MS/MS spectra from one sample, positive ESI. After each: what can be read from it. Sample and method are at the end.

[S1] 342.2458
132.0436 6 C8H6NO+
159.0694 33
172.0774 19 C11H10NO+
175.0624 7
176.0694 10 C10H10NO2+
196.0780 7
198.0917 6 C13H12NO+
244.1281 9
340.2323 17
342.2437 100 C22H32NO2+ precursor
Result: The ion is C22H32NO2+. This scan alone may not settle the call. RT = 322 s

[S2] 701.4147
129.0504 8 C4H10NaO3+
211.1332 27 C12H19O3+
315.1069 58
316.1085 8
409.2938 100
410.3000 19
503.2488 22
555.3546 20
556.3580 9
701.4086 83 C34H62NaO13+ precursor
Result: Likely formula C34H62O13 ([M+Na]+, ion C34H62NaO13+). RT = 323 s.
Ranked candidates for C34H62O13 [M+Na]+: CCCCCCCCCC(CC(=O)O)OC(=O)CC(CCCCCCC)OC1OC(C)C(O)C(O)C1OC1OC(C)C(O)C(O)C1O: 0.30 | none of these: 0.70

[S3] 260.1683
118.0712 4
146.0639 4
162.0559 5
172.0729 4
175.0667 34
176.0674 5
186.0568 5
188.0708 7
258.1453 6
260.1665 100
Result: Reads as calcium adduct ion (CaC15H26N+). This scan alone may not settle the call. RT = 324 s

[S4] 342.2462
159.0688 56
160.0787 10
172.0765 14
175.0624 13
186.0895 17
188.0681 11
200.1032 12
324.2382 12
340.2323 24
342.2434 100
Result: Ion formula probably C22H32NO2+. This scan alone may not settle the call. RT = 324 s

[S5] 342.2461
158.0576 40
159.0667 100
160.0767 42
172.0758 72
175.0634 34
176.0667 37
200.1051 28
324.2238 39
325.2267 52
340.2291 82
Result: Ion formula probably C22H32NO2+. This scan alone may not settle the call. RT = 325 s

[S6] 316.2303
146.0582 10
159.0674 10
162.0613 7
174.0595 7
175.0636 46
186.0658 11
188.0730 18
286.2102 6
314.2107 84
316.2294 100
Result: Ion formula probably C20H30NO2+. This scan alone may not settle the call. RT = 326 s

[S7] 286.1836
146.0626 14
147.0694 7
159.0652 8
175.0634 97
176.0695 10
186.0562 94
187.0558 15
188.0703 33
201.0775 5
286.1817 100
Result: Reads as calcium adduct ion (CaC15H29NNa+). RT = 327 s

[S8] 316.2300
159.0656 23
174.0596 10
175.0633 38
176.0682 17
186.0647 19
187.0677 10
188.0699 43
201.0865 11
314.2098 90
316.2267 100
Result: Ion formula probably C20H30NO2+. This scan alone may not settle the call. RT = 328 s

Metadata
Organism: Pseudomonas aeruginosa
Mass spectrometer: microTOF LC
Sample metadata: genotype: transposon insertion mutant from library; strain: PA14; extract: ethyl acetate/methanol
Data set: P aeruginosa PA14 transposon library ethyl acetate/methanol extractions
Tags: proteomics
